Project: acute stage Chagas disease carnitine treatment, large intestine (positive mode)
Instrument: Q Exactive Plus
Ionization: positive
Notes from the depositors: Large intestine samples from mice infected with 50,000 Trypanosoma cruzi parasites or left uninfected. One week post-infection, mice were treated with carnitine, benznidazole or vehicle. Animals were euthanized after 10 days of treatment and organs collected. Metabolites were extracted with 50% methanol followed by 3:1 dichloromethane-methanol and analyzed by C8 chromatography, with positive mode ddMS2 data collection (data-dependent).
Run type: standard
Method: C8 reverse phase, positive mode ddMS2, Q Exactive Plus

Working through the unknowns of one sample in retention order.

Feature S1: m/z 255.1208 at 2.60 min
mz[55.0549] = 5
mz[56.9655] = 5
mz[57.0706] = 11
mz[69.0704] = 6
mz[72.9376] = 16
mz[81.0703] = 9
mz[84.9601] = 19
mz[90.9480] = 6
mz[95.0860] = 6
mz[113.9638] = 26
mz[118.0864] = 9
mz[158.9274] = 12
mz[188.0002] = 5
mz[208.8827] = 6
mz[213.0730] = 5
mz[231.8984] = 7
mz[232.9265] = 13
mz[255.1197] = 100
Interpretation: Precursor loses C3H6 to 213.0730. Low-mass fragments fit 118.0864 C5H12NO2+, 95.0860 C7H11+, 81.0703 C6H9+, 69.0704 C5H9+, 57.0706 C4H9+, 55.0549 C4H7+.

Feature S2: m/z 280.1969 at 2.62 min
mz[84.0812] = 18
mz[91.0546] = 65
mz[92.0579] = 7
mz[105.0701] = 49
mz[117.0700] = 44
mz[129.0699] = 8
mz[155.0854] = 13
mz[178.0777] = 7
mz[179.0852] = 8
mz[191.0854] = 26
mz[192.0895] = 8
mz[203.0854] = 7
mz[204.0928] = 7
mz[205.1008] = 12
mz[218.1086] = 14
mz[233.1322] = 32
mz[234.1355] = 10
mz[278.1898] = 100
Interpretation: Unassigned.

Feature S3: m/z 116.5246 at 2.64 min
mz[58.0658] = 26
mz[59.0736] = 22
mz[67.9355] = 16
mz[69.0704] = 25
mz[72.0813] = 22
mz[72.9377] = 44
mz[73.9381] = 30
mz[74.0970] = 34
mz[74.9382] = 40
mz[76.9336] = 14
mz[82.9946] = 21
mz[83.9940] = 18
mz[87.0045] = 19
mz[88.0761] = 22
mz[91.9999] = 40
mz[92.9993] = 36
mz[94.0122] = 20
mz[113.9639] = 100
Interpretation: Unassigned.

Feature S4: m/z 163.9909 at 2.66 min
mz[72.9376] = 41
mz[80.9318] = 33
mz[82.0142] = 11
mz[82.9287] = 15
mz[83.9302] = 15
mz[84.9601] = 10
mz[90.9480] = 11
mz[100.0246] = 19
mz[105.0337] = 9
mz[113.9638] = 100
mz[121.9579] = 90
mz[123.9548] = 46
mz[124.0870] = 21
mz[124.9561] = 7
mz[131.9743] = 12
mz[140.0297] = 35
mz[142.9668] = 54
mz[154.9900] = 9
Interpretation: Likely iron adduct ion: FeC5H6N3+. This scan alone may not settle the call. Estimated probability 0.93.

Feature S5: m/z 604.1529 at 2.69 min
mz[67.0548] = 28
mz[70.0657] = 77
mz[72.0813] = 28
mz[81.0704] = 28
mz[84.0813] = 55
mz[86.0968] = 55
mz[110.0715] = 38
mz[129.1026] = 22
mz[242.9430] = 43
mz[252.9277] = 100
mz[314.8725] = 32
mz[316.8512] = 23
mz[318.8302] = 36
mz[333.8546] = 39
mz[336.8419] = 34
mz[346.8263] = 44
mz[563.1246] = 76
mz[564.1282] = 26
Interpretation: Low-mass fragments fit 129.1026 C6H13N2O+, 110.0715 C5H8N3+, 86.0968 C5H12N+, 84.0813 C5H10N+, 81.0704 C6H9+, 72.0813 C4H10N+, 70.0657 C4H8N+, 67.0548 C5H7+. Possible markers: 110.0715 (histidine immonium), 86.0968 (leucine or isoleucine immonium), 84.0813 (lysine or pipecolate immonium).

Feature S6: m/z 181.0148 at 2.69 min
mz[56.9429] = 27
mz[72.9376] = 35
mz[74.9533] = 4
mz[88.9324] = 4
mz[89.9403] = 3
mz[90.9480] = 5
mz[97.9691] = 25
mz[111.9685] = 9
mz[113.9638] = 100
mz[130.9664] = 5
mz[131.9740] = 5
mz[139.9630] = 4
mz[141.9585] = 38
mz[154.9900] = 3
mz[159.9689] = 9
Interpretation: Likely inorganic or metal-containing ion. Estimated probability 0.80.

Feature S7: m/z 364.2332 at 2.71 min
mz[55.0549] = 16 C4H7+
mz[57.0705] = 22 C4H9+
mz[69.0341] = 100 C4H5O+
mz[70.0374] = 33
mz[70.0656] = 20
mz[70.9584] = 15
mz[72.9377] = 27
mz[81.0703] = 19 C6H9+
mz[84.9600] = 34
mz[87.0445] = 24 C4H7O2+
mz[95.0858] = 16 C7H11+
mz[113.9635] = 19
mz[152.0566] = 16 C4H10NO5+
mz[153.0033] = 33 C3H5O7+
mz[155.0188] = 15 C3H7O7+
mz[155.0701] = 14 C8H11O3+
mz[171.0137] = 70
mz[233.1382] = 15 C11H21O5+ (C6H13NO2 lost)
Interpretation: Best ion formula, uncertain: C17H34NO7+. Estimated probability 0.59.

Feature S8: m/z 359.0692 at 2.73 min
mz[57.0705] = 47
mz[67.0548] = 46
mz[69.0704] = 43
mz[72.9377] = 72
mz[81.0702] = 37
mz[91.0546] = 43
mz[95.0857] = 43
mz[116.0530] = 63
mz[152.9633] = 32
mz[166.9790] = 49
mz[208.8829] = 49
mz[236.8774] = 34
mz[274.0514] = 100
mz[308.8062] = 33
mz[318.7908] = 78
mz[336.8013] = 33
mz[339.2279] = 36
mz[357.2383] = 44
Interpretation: Low-mass fragments fit 95.0857 C7H11+, 91.0546 C7H7+, 81.0702 C6H9+, 69.0704 C5H9+, 67.0548 C5H7+, 57.0705 C4H9+. Possible markers: 91.0546 (benzyl or tropylium).
